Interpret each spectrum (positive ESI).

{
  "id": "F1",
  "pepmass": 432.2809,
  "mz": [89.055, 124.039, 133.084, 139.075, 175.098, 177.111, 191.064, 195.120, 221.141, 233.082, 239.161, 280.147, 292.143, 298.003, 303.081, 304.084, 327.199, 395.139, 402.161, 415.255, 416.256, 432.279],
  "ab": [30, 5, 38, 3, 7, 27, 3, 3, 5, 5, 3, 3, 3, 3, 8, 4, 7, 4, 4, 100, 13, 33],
  "ann": ["", "", "C6H13O3+", "", "", "C8H17O4+", "", "", "", "", "", "", "", "", "", "", "C14H31O8+", "", "", "C18H39O10+", "", "C18H42NO10+ (precursor)"]
}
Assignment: [M+NH4]+ of C18H38O10, probably Nonaethylene glycol, OCCOCCOCCOCCOCCOCCOCCOCCOCCO. Likely class: Organooxygen compounds. Confidence 0.83. Retention time: 2.5 min.
Possible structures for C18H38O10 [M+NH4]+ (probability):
Nonaethylene glycol, OCCOCCOCCOCCOCCOCCOCCOCCOCCO 83%
other 17%

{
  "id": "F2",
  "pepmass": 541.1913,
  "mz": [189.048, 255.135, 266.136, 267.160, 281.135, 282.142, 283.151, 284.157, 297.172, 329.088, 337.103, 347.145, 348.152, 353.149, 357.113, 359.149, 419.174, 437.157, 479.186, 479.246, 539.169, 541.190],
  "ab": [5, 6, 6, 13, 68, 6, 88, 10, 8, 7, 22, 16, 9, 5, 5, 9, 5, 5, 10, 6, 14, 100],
  "ann": ["", "", "", "C15H23O4+", "", "", "", "", "", "C14H17O9+", "C20H17O5+", "", "", "", "", "", "C15H31O13+", "C16H30NaO12+", "C22H32NaO10+", "", "", "C23H34NaO13+ (precursor)"]
}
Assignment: Ion C23H34NaO13+, likely [M+Na]+ of C23H34O13; structure open. Another ion of the same compound would help confirm this. Confidence 0.77. Retention time: 2.5 min.

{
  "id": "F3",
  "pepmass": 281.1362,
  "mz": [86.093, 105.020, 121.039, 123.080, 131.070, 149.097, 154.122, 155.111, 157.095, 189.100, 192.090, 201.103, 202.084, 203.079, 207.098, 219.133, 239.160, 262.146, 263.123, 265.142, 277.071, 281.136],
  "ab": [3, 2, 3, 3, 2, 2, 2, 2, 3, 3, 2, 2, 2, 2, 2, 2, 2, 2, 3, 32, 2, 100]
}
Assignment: Tentative composition C15H21O5+. A better scan would help confirm this. Retention time: 2.5 min.

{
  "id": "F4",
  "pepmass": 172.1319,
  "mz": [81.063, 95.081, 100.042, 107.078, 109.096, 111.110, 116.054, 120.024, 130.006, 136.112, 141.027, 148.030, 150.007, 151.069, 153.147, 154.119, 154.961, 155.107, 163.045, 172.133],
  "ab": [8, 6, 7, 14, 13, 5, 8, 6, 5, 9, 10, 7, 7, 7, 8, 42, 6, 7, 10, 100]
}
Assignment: Tentative composition C9H18NO2+. May be an in-source fragment. Retention time: 2.5 min.

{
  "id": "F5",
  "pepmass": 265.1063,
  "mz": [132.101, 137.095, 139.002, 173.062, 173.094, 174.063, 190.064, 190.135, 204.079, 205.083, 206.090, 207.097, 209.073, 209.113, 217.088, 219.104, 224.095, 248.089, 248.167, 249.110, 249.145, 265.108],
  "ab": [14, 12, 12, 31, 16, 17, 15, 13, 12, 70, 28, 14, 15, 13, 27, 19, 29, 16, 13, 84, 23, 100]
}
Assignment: The ion is C14H17O5+. A better scan would help confirm this. Retention time: 2.5 min.

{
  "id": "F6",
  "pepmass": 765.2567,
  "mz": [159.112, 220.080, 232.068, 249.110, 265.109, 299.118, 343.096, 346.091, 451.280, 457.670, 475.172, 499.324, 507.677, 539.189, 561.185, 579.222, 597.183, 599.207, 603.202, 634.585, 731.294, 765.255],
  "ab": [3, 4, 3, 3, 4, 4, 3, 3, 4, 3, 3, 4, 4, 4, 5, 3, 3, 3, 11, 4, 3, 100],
  "ann": ["", "", "", "", "", "", "", "", "", "", "", "", "", "", "", "", "C27H33O15+", "", "C28H36NaO13+", "", "", "C34H46NaO18+ (precursor)"]
}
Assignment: Tentative composition C34H46NaO18+. Confidence 0.86. Retention time: 2.5 min.
Possible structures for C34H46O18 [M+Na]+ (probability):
Eleutheroside E, COc1cc(C2OCC3C(c4cc(OC)c(OC5OC(CO)C(O)C(O)C5O)c(OC)c4)OCC23)cc(OC)c1OC1OC(CO)C(O)C(O)C1O 20%
COc1cc(C2OCC3C(c4cc(OC)c(OC5OC(OC)C(O)C(O)C5O)c(OC)c4)OCC23)cc(OC)c1OC1OC(CO)C(O)C(O)C1O 3%
other 77%

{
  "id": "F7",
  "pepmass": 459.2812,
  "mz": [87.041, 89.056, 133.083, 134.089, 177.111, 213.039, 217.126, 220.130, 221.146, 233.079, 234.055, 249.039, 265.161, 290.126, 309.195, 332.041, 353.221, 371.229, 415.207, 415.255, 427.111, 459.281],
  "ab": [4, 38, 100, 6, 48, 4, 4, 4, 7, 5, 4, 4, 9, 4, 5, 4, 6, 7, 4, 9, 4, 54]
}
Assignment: The ion is C20H43O11+. A better scan would help confirm this. Much of the strong signal is not assigned to this ion. Retention time: 2.5 min.

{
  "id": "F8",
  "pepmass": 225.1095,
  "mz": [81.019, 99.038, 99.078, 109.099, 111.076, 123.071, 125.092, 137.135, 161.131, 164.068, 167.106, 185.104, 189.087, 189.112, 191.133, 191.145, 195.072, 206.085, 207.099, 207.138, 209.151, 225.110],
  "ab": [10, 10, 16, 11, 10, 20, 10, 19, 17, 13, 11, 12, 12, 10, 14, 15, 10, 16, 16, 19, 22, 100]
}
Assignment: Tentative composition C12H17O4+. A better scan would help confirm this. Retention time: 2.5 min.

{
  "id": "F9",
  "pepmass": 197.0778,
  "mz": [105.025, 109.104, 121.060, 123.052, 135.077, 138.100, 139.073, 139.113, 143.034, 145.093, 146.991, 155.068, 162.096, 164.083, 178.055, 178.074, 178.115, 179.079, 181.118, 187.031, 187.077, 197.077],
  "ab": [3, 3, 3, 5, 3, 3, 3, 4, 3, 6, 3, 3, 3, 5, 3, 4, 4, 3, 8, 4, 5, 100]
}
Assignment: Tentative composition C8H14NaO4+. Another ion of the same compound would help confirm this. Retention time: 2.5 min.

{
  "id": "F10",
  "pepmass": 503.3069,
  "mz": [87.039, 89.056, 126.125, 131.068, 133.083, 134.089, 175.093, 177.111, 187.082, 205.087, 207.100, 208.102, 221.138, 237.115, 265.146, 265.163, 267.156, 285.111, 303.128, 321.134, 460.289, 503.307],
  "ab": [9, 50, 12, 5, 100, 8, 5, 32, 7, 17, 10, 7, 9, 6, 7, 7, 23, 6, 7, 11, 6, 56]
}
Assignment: The ion is C22H47O12+. Much of the strong signal is not assigned to this ion. Retention time: 2.6 min.

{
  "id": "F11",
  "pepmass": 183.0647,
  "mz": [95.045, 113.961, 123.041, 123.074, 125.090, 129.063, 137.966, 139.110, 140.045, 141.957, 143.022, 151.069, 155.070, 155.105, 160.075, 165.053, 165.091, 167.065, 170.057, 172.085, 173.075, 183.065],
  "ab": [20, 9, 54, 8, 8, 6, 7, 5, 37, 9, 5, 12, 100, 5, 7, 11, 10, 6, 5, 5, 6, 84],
  "ann": ["", "", "", "", "", "", "", "", "", "", "", "", "C8H11O3+", "", "", "C9H9O3+", "", "", "", "", "", ""]
}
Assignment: [M+H]+ of C9H10O4, probably Syringaldehyde, COc1cc(C=O)cc(OC)c1O. Likely class: Phenols. Confidence 0.77. Retention time: 2.6 min.
Possible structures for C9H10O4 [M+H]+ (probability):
Syringaldehyde, COc1cc(C=O)cc(OC)c1O 77%
other 23%

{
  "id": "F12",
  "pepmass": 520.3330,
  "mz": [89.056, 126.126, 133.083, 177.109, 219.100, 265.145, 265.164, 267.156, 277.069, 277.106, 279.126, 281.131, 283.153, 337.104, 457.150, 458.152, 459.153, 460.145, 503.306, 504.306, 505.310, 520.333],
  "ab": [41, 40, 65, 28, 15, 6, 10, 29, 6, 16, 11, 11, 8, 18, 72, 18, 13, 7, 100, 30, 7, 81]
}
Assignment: Tentative composition C22H50NO12+. Retention time: 2.6 min.

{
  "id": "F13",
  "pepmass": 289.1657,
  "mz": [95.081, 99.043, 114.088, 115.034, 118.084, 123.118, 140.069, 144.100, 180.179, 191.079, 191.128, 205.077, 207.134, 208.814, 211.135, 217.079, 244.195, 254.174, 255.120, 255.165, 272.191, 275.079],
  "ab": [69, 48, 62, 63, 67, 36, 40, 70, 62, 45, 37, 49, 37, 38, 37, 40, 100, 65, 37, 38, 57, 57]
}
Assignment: Tentative composition C14H25O6+. A better scan would help confirm this. Much of the strong signal is not assigned to this ion. Retention time: 2.6 min.

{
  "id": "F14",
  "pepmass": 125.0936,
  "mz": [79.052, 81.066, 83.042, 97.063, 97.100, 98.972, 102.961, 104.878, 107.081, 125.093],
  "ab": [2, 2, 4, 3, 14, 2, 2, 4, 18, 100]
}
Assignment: Tentative composition C6H14NaO+. Retention time: 2.6 min.

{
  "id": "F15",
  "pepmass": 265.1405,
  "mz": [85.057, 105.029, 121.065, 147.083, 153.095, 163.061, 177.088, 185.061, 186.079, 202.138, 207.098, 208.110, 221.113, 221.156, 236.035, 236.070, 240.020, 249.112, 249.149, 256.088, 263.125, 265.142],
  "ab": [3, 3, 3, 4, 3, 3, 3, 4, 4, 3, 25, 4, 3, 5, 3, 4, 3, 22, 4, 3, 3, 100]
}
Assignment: The ion is C15H21O4+. A better scan would help confirm this. Retention time: 2.6 min.

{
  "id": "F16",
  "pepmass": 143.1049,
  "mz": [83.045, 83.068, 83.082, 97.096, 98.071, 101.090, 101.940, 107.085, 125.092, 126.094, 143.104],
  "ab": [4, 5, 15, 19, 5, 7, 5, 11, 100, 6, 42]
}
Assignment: The ion is C8H15O2+. A better scan would help confirm this. Retention time: 2.6 min.

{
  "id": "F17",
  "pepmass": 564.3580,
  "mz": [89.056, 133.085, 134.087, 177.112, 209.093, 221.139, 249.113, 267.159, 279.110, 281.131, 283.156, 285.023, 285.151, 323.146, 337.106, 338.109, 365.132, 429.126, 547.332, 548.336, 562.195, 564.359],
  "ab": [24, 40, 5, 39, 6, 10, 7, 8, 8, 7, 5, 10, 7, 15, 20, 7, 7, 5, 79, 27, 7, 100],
  "ann": ["", "C6H13O3+", "", "C8H17O4+", "", "C10H21O5+", "C14H17O4+", "C15H23O4+", "", "", "", "", "C11H25O8+", "", "", "", "", "", "C24H51O13+", "", "", "C24H54NO13+ (precursor)"]
}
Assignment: [M+NH4]+ of C24H50O13, probably dodecaethylene glycol, OCCOCCOCCOCCOCCOCCOCCOCCOCCOCCOCCOCCO. Likely class: Organooxygen compounds. Confidence 0.83. Retention time: 2.6 min.
Possible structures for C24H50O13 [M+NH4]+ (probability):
dodecaethylene glycol, OCCOCCOCCOCCOCCOCCOCCOCCOCCOCCOCCOCCO 83%
other 17%

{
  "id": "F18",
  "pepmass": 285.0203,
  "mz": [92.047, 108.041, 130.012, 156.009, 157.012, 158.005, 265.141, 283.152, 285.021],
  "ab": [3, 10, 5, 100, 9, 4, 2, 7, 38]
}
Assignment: [M+H]+ of C10H9ClN4O2S, probably Sulfachloropyridazine, Nc1ccc(S(=O)(=O)Nc2ccc(Cl)nn2)cc1. Likely class: Benzene and substituted derivatives. Confidence 0.90. Retention time: 2.6 min.
Possible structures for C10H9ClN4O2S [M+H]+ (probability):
Sulfachloropyridazine, Nc1ccc(S(=O)(=O)Nc2ccc(Cl)nn2)cc1 90%
Sulfaclozine, Nc1ccc(S(=O)(=O)Nc2cncc(Cl)n2)cc1 4%
other 6%

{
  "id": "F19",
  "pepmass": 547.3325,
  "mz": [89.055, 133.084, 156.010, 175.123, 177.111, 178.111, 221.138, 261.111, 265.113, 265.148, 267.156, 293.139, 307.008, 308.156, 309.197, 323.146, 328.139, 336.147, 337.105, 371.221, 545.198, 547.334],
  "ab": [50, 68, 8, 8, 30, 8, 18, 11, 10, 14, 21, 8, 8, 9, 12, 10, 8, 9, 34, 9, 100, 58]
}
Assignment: The ion is C24H51O13+. A better scan would help confirm this. Much of the strong signal is not assigned to this ion. Retention time: 2.6 min.

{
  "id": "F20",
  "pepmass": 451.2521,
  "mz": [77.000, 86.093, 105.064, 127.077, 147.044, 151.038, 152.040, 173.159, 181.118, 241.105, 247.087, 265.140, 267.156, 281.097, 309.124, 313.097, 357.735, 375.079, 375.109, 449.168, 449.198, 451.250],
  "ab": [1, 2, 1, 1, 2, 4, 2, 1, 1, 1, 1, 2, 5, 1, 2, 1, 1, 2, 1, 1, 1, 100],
  "ann": ["C3H2NaO+", "", "C3H9N2O2+", "", "C9H7O2+", "C8H7O3+", "", "", "", "", "", "", "", "C12H18NaO6+", "", "", "", "", "", "", "", "C20H36N4NaO6+ (precursor)"]
}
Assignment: Ion C20H36N4NaO6+, likely [2M+Na]+ of C10H18N2O3; structure open. Another ion of the same compound would help confirm this. Confidence 0.79. Retention time: 2.6 min.

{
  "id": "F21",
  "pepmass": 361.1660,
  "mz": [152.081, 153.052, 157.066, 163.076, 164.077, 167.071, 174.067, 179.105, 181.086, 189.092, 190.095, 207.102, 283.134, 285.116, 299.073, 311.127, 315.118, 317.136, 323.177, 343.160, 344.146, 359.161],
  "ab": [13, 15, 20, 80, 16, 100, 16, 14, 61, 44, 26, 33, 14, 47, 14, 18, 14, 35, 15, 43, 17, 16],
  "ann": ["", "", "", "C10H11O2+", "", "C9H11O3+", "", "C11H15O2+", "C10H13O3+", "C12H13O2+", "", "C12H15O3+", "C18H19O3+", "", "", "C19H19O4+", "C18H19O5+", "C18H21O5+", "", "", "", ""]
}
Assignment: Tentative composition C20H25O6+. Confidence 0.57. Retention time: 2.6 min.

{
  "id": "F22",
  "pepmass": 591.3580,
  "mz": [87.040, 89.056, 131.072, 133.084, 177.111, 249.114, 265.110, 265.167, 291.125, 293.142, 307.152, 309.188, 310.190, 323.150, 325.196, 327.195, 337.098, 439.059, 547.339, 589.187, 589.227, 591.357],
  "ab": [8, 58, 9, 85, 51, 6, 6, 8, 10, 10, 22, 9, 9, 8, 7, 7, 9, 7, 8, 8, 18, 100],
  "ann": ["", "", "", "C6H13O3+", "C8H17O4+", "", "", "", "", "", "C17H23O5+", "C14H29O7+", "", "C17H23O6+", "", "", "C9H21O13+", "", "", "", "", "C26H55O14+ (precursor)"]
}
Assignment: [M+H]+ of C26H54O14, probably HO-PEG13-OH, OCCOCCOCCOCCOCCOCCOCCOCCOCCOCCOCCOCCOCCO. Likely class: Organooxygen compounds. Confidence 0.83. Retention time: 2.6 min.
Possible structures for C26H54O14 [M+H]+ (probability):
HO-PEG13-OH, OCCOCCOCCOCCOCCOCCOCCOCCOCCOCCOCCOCCOCCO 83%
other 17%

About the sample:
Organism: Homo sapiens
Instrument: maXis
Study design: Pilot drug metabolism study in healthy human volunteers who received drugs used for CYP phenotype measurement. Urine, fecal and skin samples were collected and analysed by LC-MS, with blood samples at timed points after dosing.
Run details: clinical group: healthy; material: skin
Title: DrugMetabolism
Accession: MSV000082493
